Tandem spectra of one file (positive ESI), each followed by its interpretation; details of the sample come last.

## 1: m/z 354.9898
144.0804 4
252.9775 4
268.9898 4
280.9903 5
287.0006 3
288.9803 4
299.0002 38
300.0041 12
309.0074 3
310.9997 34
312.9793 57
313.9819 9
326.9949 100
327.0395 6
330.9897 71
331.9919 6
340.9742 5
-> Precursor loses CO to 326.9949, C2H2O to 312.9793, CO2 to 310.9997. No confident formula. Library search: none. Observed at 5.6 min.

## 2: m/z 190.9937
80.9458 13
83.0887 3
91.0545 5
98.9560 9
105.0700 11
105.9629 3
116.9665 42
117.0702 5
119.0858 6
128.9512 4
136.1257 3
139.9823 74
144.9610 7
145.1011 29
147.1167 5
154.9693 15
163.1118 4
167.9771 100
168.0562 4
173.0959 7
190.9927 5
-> Likely inorganic or metal-containing ion. Observed at 5.7 min.

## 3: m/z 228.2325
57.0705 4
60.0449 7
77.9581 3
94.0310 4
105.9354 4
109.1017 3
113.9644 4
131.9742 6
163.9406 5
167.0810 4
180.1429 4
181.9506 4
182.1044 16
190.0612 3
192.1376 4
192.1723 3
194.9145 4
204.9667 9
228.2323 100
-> Tentative composition C14H30NO+. Another ion of the same compound would help confirm this. Observed at 5.7 min.

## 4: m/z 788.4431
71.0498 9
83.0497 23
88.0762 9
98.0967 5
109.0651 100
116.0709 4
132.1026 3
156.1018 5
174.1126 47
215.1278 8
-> Tentatively CCCC(=O)OC1C(C)OC(OC2C(C)OC(OC3C(CC=O)CC(C)C(O)C=CCC(C)OC(=O)CC(OC(C)=O)C3OC)C(O)C2N(C)C)CC1(C)O or a related isomer (C39H65NO15, [M+H]+). Observed at 5.7 min.
Peaks:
  215.1278: C11H19O4+
  174.1126: C8H16NO3+
  156.1018: C8H14NO2+
  116.0709: C5H10NO2+
  109.0651: C7H9O+
  98.0967: C6H12N+
  88.0762: C4H10NO+
  83.0497: C5H7O+
  71.0498: C4H7O+

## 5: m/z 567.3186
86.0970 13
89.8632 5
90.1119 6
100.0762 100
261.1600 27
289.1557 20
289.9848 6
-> Likely CC(C)CC(NC(=O)C(CCc1ccccc1)NC(=O)CN1CCOCC1)C(=O)NC(Cc1ccccc1)C(=O)O or a close isomer (C31H42N4O6, [M+H]+). Observed at 5.7 min.
Chance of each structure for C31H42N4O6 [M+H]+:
  CC(C)CC(NC(=O)C(CCc1ccccc1)NC(=O)CN1CCOCC1)C(=O)NC(Cc1ccccc1)C(=O)O: 0.72
  other: 0.28
Peaks:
  289.1557: C16H21N2O3+
  261.1600: C15H21N2O2+
  100.0762: C5H10NO+
  86.0970: C5H12N+

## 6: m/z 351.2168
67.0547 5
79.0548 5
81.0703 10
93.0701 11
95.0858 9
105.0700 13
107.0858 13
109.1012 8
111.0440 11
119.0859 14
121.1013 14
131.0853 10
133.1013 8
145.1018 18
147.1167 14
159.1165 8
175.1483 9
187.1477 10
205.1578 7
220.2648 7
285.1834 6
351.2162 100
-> Tentatively Andrographolide, C=C1CCC2C(C)(CO)C(O)CCC2(C)C1CC=C1C(=O)OCC1O (C20H30O5, [M+H]+). Observed at 5.7 min.
Chance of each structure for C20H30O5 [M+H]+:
  Andrographolide, C=C1CCC2C(C)(CO)C(O)CCC2(C)C1CC=C1C(=O)OCC1O: 0.54
  CC12CCC3C(C)(CO)C(O)CCC3(C)C1CC(C1=CCOC1=O)O2: 0.11
  C=C1CCC2C(C(C)CC(O)C2(C)CO)C1CC=C1C(=O)OCC1O: 0.06
  C=C1CCC2C(C)(CO)C(O)CCC2(C)C1CC(O)C1=CCOC1=O: 0.03
  other: 0.26
Peaks:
  351.2162: C20H31O5+ precursor
  187.1477: C14H19+
  175.1483: C13H19+
  159.1165: C12H15+
  147.1167: C11H15+
  145.1018: C11H13+
  133.1013: C10H13+
  131.0853: C10H11+
  121.1013: C9H13+
  119.0859: C9H11+
  111.0440: C6H7O2+
  109.1012: C8H13+
  107.0858: C8H11+
  105.0700: C8H9+
  95.0858: C7H11+
  93.0701: C7H9+
  81.0703: C6H9+
  79.0548: C6H7+
  67.0547: C5H7+

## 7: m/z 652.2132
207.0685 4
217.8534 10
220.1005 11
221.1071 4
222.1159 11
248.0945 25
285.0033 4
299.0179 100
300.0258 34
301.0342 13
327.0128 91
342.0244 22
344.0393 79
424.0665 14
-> Likely formula C32H38BrN5O5 ([M+H]+, ion C32H39BrN5O5+). Observed at 5.7 min.
Chance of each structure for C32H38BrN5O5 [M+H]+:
  CC(C)CC1C(=O)N2CCCC2C2(O)OC(NC(=O)C3=CN(C)C4Cc5c(Br)[nH]c6cccc(c56)C4=C3)(C(C)C)C(=O)N12 (in silico): 0.07
  CCC(C)C1C(=O)N2CCCC2C2(O)OC(NC(=O)C3=CN(C)C4Cc5c(Br)[nH]c6cccc(c56)C4=C3)(C(C)C)C(=O)N12 (in silico): 0.03
  other: 0.90
Peaks:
  424.0665: C21H19BrN3O2+
  344.0393: C16H15BrN3O+
  342.0244: C16H13BrN3O+
  327.0128: C16H12BrN2O+
  301.0342: C15H14BrN2+
  300.0258: C15H13BrN2+•
  299.0179: C15H12BrN2+
  248.0945: C16H12N2O+•
  222.1159: C15H14N2+•
  221.1071: C15H13N2+
  220.1005: C15H12N2+•

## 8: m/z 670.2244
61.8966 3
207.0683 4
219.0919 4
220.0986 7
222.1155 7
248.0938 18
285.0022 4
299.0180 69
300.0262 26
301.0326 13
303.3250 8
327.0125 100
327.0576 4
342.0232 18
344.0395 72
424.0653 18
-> Tentatively CC(C)CC1C(=O)N2CCCC2C2(O)OC(NC(=O)C3C=C4c5cccc6[nH]c(Br)c(c56)CC4[N+](C)([O-])C3)(C(C)C)C(=O)N12 or a related isomer (C32H40BrN5O6, [M+H]+). Likely class: Ergoline and derivatives. Observed at 5.7 min.
Chance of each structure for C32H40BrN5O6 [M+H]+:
  CC(C)CC1C(=O)N2CCCC2C2(O)OC(NC(=O)C3(O)C=C4c5cccc6[nH]c(Br)c(c56)CC4N(C)C3)(C(C)C)C(=O)N12: 0.29
  CC(C)CC1C(=O)N2CCCC2C2(O)OC(NC(=O)C3C=C4c5cccc6[nH]c(Br)c(c56)CC4[N+](C)([O-])C3)(C(C)C)C(=O)N12: 0.07
  CCC(C)C1C(=O)N2CCCC2C2(O)OC(NC(=O)C3(O)C=C4c5cccc6[nH]c(Br)c(c56)CC4N(C)C3)(C(C)C)C(=O)N12 (in silico): 0.04
  other: 0.60
Peaks:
  424.0653: C21H19BrN3O2+
  344.0395: C16H15BrN3O+
  342.0232: C16H13BrN3O+
  327.0125: C16H12BrN2O+
  301.0326: C13H7N3O6+•
  299.0180: C15H12BrN2+
  248.0938: C14H10N5+
  219.0919: C15H11N2+

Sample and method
Acquired on: Q Exactive HF
Study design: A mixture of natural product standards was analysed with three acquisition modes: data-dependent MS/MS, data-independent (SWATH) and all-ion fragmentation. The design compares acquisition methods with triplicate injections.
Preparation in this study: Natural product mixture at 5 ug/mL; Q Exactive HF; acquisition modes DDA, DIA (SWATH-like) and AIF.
Dose: 5 ug/mL
Method: data-dependent acquisition (DDA), Q Exactive HF
Material: mixture of natural product standards
Run type: standard
Study: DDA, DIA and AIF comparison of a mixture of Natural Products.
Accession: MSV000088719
